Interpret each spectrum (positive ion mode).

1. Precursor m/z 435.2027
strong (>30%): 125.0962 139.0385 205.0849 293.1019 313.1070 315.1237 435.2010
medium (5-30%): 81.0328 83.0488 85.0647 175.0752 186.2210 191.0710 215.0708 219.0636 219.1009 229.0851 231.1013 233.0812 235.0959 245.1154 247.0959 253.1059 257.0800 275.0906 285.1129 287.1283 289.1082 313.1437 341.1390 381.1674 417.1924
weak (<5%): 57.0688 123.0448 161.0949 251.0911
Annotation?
Tentatively Asteltoxin B, CCC1OC2OC(C3OC3C=CC=Cc3oc(=O)cc(OC)c3C)C(O)C2(C)C1(C)O or a related isomer (C23H30O8, [M+H]+). Elutes at 4.9 min.
Structure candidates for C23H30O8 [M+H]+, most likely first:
Asteltoxin B, CCC1OC2OC(C3OC3C=CC=Cc3oc(=O)cc(OC)c3C)C(O)C2(C)C1(C)O (0.19)
CCC1OC2OC3C(O)C(C=CC=Cc4oc(=O)cc(OC)c4C)OC3C2(C)C1(C)O (0.14)
CCC1OC2(C)C(O)C(C3OC3C=CC=Cc3oc(=O)cc(OC)c3C)OC1(C)C2O (in silico) (0.03)
other (0.64)
Annotated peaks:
435.2010 C23H31O8+ precursor
381.1674 C23H25O5+ (3 H2O lost)
341.1390 C20H21O5+ (C3H10O3 lost)
315.1237 C18H19O5+ (C5H12O3 lost)
313.1437 C19H21O4+ (C4H10O4 lost)
293.1019 C15H17O6+ (C8H14O2 lost)
287.1283 C17H19O4+ (C6H12O4 lost)
285.1129 C17H17O4+ (C6H14O4 lost)
275.0906 C15H15O5+ (C8H16O3 lost)
257.0800 C15H13O4+ (C8H18O4 lost)
253.1059 C13H17O5+ (C10H14O3 lost)
251.0911 C13H15O5+ (C10H16O3 lost)
247.0959 C14H15O4+ (C9H16O4 lost)
245.1154 C15H17O3+ (C8H14O5 lost)
235.0959 C13H15O4+
233.0812 C13H13O4+
231.1013 C14H15O3+
229.0851 C14H13O3+
219.1009 C13H15O3+
219.0636 C12H11O4+
215.0708 C13H11O3+
205.0849 C12H13O3+
191.0710 C11H11O3+
175.0752 C11H11O2+
161.0949 C11H13O+
139.0385 C7H7O3+
125.0962 C8H13O+
85.0647 C5H9O+
83.0488 C5H7O+
81.0328 C5H5O+
57.0688 C4H9+

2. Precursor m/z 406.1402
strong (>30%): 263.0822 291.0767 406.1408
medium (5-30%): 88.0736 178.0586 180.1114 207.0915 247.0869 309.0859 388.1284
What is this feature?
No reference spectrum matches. Tentative formulas, best first: C22H20N3O5+ (score 0.38, explains 88%). Losses from the precursor: H2O to 388.1284. Elutes at 4.9 min.

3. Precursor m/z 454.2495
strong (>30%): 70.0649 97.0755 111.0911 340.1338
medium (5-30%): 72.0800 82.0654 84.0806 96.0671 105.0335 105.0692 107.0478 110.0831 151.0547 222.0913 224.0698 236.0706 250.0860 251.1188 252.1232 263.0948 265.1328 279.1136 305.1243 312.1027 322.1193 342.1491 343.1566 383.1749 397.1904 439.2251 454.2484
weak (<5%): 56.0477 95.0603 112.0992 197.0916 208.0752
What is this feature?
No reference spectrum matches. No formula scored well. By mass alone: 111.0911 C6H11N2+, 105.0692 C8H9+, 97.0755 C5H9N2+, 84.0806 C5H10N+, 82.0654 C5H8N+, 72.0800 C4H10N+, 70.0649 C4H8N+. Elutes at 5.0 min.

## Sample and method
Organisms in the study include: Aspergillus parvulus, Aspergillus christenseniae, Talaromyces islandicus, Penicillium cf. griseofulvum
Mass spectrometer: 6545 Q-TOF LC/MS
Dataset: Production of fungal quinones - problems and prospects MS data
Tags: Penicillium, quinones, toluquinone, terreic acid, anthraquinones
